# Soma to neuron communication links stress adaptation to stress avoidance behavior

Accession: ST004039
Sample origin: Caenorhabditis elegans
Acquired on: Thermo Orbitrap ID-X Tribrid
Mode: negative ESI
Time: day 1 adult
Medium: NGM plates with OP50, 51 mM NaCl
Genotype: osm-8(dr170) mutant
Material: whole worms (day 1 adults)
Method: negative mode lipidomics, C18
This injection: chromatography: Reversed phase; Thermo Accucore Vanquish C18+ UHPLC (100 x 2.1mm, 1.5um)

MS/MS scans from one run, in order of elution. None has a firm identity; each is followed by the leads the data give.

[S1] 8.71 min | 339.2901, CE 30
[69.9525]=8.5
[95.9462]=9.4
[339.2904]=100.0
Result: The ion is C21H39O3-. A better scan would help confirm this. The spectrum may be mixed.

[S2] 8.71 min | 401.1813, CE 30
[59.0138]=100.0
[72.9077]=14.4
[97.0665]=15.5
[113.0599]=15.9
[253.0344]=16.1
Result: Tentative composition C19H29O9-. The spectrum may be mixed.
Annotated peaks: 59.0138 C2H3O2- | 97.0665 C6H9O- | 113.0599 C6H9O2-

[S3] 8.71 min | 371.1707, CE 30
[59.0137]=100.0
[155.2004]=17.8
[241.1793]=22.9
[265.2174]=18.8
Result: Tentative composition C18H27O8-. The spectrum may be mixed.
Annotated peaks: 59.0137 C2H3O2-

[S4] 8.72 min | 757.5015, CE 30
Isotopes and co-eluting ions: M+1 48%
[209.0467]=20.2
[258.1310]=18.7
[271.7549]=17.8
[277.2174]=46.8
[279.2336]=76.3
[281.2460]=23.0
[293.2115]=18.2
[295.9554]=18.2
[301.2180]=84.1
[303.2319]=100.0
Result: Tentative composition C41H74O10P-.
Annotated peaks: 277.2174 C18H29O2- | 279.2336 C18H31O2- | 293.2115 C18H29O3- | 301.2180 C20H29O2-

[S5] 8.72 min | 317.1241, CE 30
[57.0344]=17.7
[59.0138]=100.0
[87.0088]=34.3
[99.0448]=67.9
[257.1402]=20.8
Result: The ion is C14H21O8-. A better scan would help confirm this. The spectrum may be mixed.
Annotated peaks: 57.0344 C3H5O- | 59.0138 C2H3O2- | 87.0088 C3H3O3- | 99.0448 C5H7O2-

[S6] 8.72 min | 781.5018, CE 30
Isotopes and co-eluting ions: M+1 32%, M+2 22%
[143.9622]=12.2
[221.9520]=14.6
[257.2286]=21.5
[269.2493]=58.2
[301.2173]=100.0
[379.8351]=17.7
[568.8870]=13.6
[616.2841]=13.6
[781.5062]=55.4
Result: Tentative composition C43H74O10P-.
Annotated peaks: 143.9622 C4HO4P-• | 269.2493 C17H33O2- | 301.2173 C20H29O2- | 781.5062 C43H74O10P- precursor

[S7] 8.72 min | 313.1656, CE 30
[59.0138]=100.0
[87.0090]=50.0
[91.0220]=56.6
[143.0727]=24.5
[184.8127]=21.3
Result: Tentative composition C16H25O6-. A better scan would help confirm this. The spectrum may be mixed.
Annotated peaks: 59.0138 C2H3O2- | 87.0090 C3H3O3-

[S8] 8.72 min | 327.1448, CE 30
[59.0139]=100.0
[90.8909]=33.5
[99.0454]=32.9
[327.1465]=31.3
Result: Tentative composition C16H23O7-. The spectrum may be mixed.
Annotated peaks: 59.0139 C2H3O2- | 99.0454 C5H7O2- | 327.1465 C16H23O7- precursor
